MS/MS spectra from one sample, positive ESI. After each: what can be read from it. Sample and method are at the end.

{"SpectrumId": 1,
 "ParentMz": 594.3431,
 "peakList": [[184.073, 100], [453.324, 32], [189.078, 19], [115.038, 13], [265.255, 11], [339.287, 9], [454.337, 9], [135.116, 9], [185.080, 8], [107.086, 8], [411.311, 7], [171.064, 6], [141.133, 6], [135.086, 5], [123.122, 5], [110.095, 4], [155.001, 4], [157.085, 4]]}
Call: Best ion formula, uncertain: C28H53NO10P+. This scan alone may not settle the call. Retention 6.9 min.
Annotated peaks: 107.086 = C8H11+; 110.095 = C7H12N+; 115.038 = C5H7O3+; 135.116 = C10H15+; 157.085 = C8H13O3+; 171.064 = C8H11O4+; 185.080 = C9H13O4+; 339.287 = C21H39O3+; 411.311 = C24H43O5+

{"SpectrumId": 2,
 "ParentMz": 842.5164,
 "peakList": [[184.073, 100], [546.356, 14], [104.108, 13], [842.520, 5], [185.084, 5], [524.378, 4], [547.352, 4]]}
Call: Best ion formula, uncertain: C44H77NO12P+. Retention 7.4 min.
Structure candidates for C44H76NO12P [M+H]+, most likely first: CCCCCC(O)C=CC1C(O)CC(O)C1CC=CCC(=O)OCC(COP(=O)([O-])OCC[N+](C)(C)C)OC(=O)CCCCCCCCc1oc(CCC)c(C)c1C (0.10); CCCCCC(O)C=CC1C(O)CC(O)C1CC=CCC(=O)OC(COC(=O)CCCCCCCCc1oc(CCC)c(C)c1C)COP(=O)([O-])OCC[N+](C)(C)C (0.09); CC=CC=CC(=O)OCCCCCCCCCCCC(=O)OCC(COP(=O)([O-])OCC[N+](C)(C)C)OC(=O)CCCCCCCCCCCOC(=O)C=CC=CC (0.04); something else (0.77)
Annotated peaks: 524.378 = C26H54NO9+; 546.356 = C28H53NO7P+; 547.352 = C32H52O5P+; 842.520 = C44H77NO12P+ precursor

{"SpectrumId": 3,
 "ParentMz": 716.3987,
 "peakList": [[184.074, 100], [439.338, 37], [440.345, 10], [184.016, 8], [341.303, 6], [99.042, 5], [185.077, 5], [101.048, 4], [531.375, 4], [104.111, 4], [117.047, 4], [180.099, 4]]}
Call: Best ion formula, uncertain: C32H63NO14P+. Another ion of the same compound would help confirm this. Retention 7.5 min.
Annotated peaks: 184.016 = C7H7NO3P+; 341.303 = C21H41O3+; 439.338 = C26H47O5+

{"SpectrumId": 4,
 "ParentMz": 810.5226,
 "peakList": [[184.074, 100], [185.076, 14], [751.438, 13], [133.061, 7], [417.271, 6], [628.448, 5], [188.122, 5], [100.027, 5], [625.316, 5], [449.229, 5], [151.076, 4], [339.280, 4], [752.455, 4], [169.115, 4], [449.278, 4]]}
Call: Best ion formula, uncertain: C42H78NNaO10P+. Another ion of the same compound would help confirm this. Retention 7.6 min.
Annotated peaks: 133.061 = C7H10NaO+; 628.448 = C36H64NNaO4P+

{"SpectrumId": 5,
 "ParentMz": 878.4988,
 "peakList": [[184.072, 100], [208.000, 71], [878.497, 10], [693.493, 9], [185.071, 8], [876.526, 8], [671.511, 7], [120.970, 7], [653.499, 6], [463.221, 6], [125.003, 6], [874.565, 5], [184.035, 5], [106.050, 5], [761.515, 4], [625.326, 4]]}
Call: Best ion formula, uncertain: C48H74NNaO10P+. This scan alone may not settle the call. Retention 9.0 min.
Annotated peaks: 106.050 = C3H8NO3+; 120.970 = C2H2O4P+; 878.497 = C48H74NNaO10P+ precursor

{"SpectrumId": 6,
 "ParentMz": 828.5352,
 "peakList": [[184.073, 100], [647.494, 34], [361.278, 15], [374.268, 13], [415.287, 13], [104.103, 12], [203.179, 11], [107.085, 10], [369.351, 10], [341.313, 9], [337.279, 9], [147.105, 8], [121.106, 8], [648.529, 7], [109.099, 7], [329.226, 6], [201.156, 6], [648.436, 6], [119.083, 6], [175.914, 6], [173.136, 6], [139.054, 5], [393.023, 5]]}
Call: Best ion formula, uncertain: C44H79NO11P+. Retention 9.7 min.
Structure candidates for C44H78NO11P [M+H]+, most likely first: CCCCCC=CCC1C(=CC2OC2CCCC(=O)OC(COC(=O)CCCCCCCCCCCCCCC)COP(=O)([O-])OCC[N+](C)(C)C)C(=O)CC1O (0.29); CCC=CCC(O)C=CC1C2CC(OO2)C1CC=CCCCC(=O)OC(COC(=O)CCCCCCCCCCCCCCC)COP(=O)([O-])OCC[N+](C)(C)C (0.03); something else (0.68)
Annotated peaks: 107.085 = C8H11+; 139.054 = C11H7+; 203.179 = C15H23+; 329.226 = C25H29+; 369.351 = C27H45+; 374.268 = C23H36NO3+; 648.436 = C37H63NO6P+

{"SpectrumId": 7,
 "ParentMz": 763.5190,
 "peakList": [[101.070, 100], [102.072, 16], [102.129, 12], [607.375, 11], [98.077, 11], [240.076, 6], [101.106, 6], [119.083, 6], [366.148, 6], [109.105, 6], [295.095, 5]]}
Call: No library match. No confident formula. Low-mass fragments fit 102.129 C6H16N+, 101.106 C5H13N2+, 101.070 C4H9N2O+. Retention 11.8 min.

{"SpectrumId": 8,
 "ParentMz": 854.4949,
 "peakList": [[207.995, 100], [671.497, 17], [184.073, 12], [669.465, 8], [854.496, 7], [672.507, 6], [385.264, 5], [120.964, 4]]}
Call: Ion C46H74NNaO10P+, likely [M+Na]+ of C46H74NO10P; structure open. Class: Glycerophospholipids. Retention 13.2 min.

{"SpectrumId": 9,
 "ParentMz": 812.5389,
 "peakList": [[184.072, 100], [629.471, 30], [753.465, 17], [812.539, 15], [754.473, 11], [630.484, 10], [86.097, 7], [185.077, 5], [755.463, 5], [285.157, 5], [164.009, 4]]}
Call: Best ion formula, uncertain: C42H80NNaO10P+. Class: Glycerophospholipids. Retention 13.2 min.
Annotated peaks: 86.097 = C5H12N+; 164.009 = C2H8NNaO4P+; 285.157 = C13H27NaO3P+; 753.465 = C39H71NaO10P+ (C3H9N lost); 812.539 = C42H80NNaO10P+ precursor

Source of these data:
Organism: Mus musculus
Acquired on: maXis
Study design: Blood samples from antibiotic-treated mice were profiled by mass spectrometry.
Run details: method: maXis qTOF; material: blood
Project: Antibiotic Mice blood 2.11.19
